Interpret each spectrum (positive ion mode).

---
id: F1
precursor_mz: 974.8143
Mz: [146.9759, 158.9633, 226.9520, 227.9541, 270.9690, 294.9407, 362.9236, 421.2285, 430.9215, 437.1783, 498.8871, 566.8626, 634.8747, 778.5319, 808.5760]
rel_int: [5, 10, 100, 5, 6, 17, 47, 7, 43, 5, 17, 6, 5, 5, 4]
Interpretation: Best ion formula, uncertain: C63H108NO6+. This scan alone may not settle the call. Much of the strong signal is not assigned to this ion. tR 10.9 min.

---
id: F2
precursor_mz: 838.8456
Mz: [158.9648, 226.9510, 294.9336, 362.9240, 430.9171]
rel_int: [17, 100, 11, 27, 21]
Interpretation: Likely salt cluster ion: C12H8O20F6Na11+. tR 11.0 min.

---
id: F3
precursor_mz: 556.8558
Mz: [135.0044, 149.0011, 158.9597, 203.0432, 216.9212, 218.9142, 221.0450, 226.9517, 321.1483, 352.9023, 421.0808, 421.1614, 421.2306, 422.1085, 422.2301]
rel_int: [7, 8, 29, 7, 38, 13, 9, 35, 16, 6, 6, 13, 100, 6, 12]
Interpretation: Likely inorganic or metal-containing ion. This scan alone may not settle the call. tR 11.0 min.

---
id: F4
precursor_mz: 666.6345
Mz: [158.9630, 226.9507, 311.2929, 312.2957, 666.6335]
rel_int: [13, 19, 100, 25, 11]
ion: [null, null, "C20H39O2+", null, "C42H84NO4+ precursor"]
Interpretation: Best ion formula, uncertain: C42H84NO4+. This scan alone may not settle the call. tR 11.0 min.

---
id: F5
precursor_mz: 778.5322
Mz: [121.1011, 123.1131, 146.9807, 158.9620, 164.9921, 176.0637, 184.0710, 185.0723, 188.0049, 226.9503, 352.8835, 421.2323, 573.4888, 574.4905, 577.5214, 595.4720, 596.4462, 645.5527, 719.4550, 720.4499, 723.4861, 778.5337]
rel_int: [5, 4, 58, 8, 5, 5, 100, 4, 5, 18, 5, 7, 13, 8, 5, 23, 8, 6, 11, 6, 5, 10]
ion: ["C9H13+", null, null, null, null, null, "C5H15NO4P+", null, null, null, null, null, "C37H65O4+", null, "C37H69O4+", null, null, null, "C41H68O8P+ loss of C3H9N", null, "C41H72O8P+ loss of C3H5N", "C44H77NO8P+ precursor"]
Interpretation: Ion C44H77NO8P+, likely [M+H]+ of C44H76NO8P; structure open. Likely class: Glycerophospholipids. tR 11.1 min.

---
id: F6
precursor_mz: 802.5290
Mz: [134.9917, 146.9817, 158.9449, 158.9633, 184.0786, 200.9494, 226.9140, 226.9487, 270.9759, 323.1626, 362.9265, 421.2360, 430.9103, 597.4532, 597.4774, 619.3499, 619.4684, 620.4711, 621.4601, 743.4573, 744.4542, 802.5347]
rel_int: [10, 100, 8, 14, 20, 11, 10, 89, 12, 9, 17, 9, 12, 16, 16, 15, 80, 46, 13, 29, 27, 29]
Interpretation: Best ion formula, uncertain: C46H77NO8P+. This scan alone may not settle the call. Much of the strong signal is not assigned to this ion. tR 11.2 min.

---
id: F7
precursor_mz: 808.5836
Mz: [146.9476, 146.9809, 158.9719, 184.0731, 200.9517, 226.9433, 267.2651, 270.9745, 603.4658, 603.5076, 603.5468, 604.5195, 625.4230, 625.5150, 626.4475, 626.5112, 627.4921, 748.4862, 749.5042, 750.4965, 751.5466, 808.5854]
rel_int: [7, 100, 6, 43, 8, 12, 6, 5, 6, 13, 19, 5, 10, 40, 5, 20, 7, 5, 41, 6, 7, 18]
ion: ["C3O5P+", null, null, "C5H15NO4P+", null, null, "C18H35O+", null, null, "C35H72O5P+", null, null, "C35H62O7P+ loss of C11H21NO", null, "C35H65NO6P+ loss of C11H18O2", null, null, null, "C43H74O8P+ loss of C3H9N", null, null, "C46H83NO8P+ precursor"]
Interpretation: Best ion formula, uncertain: C46H83NO8P+. Likely class: Glycerophospholipids. tR 11.3 min.

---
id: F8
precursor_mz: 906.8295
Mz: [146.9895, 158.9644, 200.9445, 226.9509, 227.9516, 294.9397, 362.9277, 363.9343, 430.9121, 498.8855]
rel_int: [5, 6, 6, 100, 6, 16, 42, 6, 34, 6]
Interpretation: Likely salt cluster ion: C13H13O26Na14+. tR 11.3 min.

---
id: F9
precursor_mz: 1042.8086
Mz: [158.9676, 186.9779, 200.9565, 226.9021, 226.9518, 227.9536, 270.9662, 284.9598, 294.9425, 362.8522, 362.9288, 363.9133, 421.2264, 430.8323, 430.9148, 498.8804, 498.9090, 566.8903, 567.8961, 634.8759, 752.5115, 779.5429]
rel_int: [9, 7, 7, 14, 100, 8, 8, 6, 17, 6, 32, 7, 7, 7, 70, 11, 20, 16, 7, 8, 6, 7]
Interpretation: Likely salt cluster ion: C15H11O26F6Na14+. tR 11.4 min.

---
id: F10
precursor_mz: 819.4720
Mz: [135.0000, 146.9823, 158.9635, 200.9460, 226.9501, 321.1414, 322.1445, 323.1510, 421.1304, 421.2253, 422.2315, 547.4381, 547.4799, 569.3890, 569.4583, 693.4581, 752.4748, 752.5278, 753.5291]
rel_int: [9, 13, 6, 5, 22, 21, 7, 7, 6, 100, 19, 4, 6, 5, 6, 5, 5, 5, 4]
ion: [null, null, null, null, "C4H5O7P2+", null, null, null, null, null, null, null, null, "C28H57O11+", null, null, null, null, null]
Interpretation: Best ion formula, uncertain: C36H78NaO14P2+. This scan alone may not settle the call. tR 11.4 min.
Structure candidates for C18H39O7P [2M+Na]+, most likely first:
  Tri(butoxyethyl)phosphate, CCCCOCCOP(=O)(OCCOCCCC)OCCOCCCC, p=0.30
  none of these, p=0.70

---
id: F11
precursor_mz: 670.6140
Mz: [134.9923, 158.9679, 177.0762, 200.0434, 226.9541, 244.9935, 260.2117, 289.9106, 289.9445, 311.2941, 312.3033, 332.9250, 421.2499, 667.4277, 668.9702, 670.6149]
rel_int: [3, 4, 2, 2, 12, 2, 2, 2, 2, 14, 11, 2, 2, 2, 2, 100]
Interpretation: Best ion formula, uncertain: C44H80NO3+. This scan alone may not settle the call. tR 11.5 min.

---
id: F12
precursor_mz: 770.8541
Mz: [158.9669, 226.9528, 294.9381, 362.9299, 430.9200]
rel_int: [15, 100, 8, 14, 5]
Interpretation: Likely salt cluster ion: C11H7O18F6Na10+. tR 11.5 min.

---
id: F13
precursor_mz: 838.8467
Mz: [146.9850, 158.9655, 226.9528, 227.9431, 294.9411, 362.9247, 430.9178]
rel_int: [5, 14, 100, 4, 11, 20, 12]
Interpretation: Likely salt cluster ion: C12H8O20F6Na11+. tR 11.5 min.

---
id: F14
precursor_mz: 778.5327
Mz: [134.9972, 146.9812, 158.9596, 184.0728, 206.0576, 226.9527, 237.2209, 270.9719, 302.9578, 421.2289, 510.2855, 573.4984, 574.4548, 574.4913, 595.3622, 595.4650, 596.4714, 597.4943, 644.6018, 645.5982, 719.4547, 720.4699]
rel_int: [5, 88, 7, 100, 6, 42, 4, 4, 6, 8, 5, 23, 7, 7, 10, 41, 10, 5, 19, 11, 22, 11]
ion: [null, null, null, "C5H15NO4P+", null, null, "C16H29O+", null, null, null, null, null, "C32H65NO5P+", null, null, null, null, null, null, null, null, null]
Interpretation: Ion C44H77NO8P+, likely [M+H]+ of C44H76NO8P; structure open. Likely class: Glycerophospholipids. tR 11.7 min.

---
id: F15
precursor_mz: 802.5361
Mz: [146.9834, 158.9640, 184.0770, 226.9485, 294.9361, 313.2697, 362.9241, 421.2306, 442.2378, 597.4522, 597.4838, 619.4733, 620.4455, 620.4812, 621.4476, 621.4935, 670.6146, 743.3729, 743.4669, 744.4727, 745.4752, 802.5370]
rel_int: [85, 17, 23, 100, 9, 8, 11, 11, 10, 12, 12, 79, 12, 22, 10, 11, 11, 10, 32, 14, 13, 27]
ion: ["C4H4O4P+", null, null, null, null, "C19H37O3+", null, null, null, null, null, null, null, null, null, null, null, null, "C43H68O8P+ loss of C3H9N", null, "C43H70O8P+ loss of C3H7N", "C46H77NO8P+ precursor"]
Interpretation: Best ion formula, uncertain: C46H77NO8P+. Likely class: Glycerophospholipids. tR 11.7 min.

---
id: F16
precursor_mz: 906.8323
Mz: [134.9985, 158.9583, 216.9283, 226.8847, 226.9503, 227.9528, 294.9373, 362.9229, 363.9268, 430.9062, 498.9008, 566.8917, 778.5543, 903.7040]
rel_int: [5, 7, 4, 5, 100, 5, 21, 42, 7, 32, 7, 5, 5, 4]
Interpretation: Likely salt cluster ion: C13H13O26Na14+. This scan alone may not settle the call. tR 11.8 min.

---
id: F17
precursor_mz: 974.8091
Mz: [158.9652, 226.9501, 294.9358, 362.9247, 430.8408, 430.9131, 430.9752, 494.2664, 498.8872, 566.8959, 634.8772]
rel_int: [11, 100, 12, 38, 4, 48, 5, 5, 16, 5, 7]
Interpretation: Likely salt cluster ion: C14H10O24F6Na13+. tR 11.8 min.

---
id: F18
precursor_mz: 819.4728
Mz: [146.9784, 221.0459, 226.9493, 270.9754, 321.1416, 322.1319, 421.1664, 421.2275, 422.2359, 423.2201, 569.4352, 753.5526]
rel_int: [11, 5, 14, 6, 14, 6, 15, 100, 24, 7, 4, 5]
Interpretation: Best ion formula, uncertain: C36H78NaO14P2+. tR 11.8 min.

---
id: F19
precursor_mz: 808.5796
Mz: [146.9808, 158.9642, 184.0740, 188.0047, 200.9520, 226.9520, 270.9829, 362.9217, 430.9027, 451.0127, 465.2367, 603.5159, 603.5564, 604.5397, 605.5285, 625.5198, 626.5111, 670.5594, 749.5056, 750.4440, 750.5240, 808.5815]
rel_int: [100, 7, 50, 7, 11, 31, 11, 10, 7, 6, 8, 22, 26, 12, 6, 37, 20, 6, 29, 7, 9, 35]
ion: ["C2H5NaO4P+", null, null, null, null, null, null, null, null, null, "C23H39NaO6P+", null, null, null, null, null, null, null, "C41H75NaO8P+ loss of C3H9N", null, null, "C44H84NNaO8P+ precursor"]
Interpretation: Best ion formula, uncertain: C44H84NNaO8P+. Likely class: Glycerophospholipids. tR 11.8 min.

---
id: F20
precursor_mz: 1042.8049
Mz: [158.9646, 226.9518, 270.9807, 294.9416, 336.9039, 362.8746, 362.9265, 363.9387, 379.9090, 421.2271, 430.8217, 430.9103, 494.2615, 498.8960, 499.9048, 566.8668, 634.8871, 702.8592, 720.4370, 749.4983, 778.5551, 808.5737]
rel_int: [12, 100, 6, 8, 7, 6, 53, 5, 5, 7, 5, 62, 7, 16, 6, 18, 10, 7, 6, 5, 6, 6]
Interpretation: Likely salt cluster ion: C15H13O28F3Na15+. tR 11.9 min.

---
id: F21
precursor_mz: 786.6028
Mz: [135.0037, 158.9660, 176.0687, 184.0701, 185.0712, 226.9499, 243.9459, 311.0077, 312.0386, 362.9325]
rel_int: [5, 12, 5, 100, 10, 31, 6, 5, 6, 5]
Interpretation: Best ion formula, uncertain: C44H85NO8P+. tR 11.9 min.

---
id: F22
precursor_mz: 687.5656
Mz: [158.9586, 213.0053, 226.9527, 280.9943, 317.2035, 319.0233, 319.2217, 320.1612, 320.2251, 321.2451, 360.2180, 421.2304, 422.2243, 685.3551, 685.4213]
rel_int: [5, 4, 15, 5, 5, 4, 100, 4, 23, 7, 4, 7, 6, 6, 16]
ion: [null, null, null, null, null, null, "C18H32NaO3+", null, null, null, null, null, null, null, null]
Interpretation: Probably CE 18:2;O, C45H76O3, as [M+Na]+. This scan alone may not settle the call. tR 11.9 min.

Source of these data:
Source given for the study: animalia
MS platform: maXis
Preparation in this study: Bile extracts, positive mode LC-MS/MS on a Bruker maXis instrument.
Material: bile
Method: positive mode LC-MS/MS, maXis
Title: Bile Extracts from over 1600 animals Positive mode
Keywords: Bile Acids, Animals, Bile Salts
Repository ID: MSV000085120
